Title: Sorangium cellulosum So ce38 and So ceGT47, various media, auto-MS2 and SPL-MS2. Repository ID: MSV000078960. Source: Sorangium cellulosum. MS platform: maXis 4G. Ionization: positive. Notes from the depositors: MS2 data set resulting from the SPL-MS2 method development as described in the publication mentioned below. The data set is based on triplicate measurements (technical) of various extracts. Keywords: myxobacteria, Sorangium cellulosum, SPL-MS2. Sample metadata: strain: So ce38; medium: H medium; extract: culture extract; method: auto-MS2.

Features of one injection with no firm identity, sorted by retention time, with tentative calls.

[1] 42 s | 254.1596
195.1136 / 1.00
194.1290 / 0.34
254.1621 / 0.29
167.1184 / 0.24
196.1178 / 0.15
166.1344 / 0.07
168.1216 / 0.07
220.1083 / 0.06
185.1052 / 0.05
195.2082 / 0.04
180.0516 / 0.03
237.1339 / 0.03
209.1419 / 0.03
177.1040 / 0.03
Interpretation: [M+H]+ of C11H19N5O2; a weak lead is Verpacamide A, NC(N)=NCCCC1NC(=O)C2CCCN2C1=O or something close to it. Likely class: Carboxylic acids and derivatives. (p = 0.64).
Annotated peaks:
166.1344 = C9H16N3+ loss of C2H4N2O2
167.1184 = C9H15N2O+ loss of C2H5N3O
194.1290 = C10H16N3O+ loss of CH4N2O
195.1136 = C10H15N2O2+ loss of CH5N3
254.1621 = precursor
Ranked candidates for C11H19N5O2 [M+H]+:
Verpacamide A, NC(N)=NCCCC1NC(=O)C2CCCN2C1=O: 0.64
something else: 0.36

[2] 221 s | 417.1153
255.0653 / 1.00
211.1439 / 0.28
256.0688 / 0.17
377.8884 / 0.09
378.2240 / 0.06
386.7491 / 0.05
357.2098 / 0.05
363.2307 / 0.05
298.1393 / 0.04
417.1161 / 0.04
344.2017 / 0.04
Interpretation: [M+H]+ of C21H20O9; a weak lead is Daidzin, O=c1c(-c2ccc(O)cc2)coc2cc(OC3OC(CO)C(O)C(O)C3O)ccc12 or something close to it. Likely class: Flavonoids. (p = 0.69).
Annotated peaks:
255.0653 = C15H11O4+ loss of C6H10O5
417.1161 = precursor
Ranked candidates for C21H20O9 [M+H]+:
Daidzin, O=c1c(-c2ccc(O)cc2)coc2cc(OC3OC(CO)C(O)C(O)C3O)ccc12: 0.30
O=c1c(Oc2ccccc2)coc2cc(OC3OC(CO)C(O)C(O)C3O)ccc12: 0.03
something else: 0.67

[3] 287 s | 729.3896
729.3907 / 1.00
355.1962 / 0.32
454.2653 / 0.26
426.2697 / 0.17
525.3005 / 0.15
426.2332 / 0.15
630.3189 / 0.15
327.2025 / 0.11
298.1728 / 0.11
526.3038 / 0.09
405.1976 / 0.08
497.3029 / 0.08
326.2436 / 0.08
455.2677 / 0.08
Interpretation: Formula candidates: C37H58N2NaO11+ 0.12.
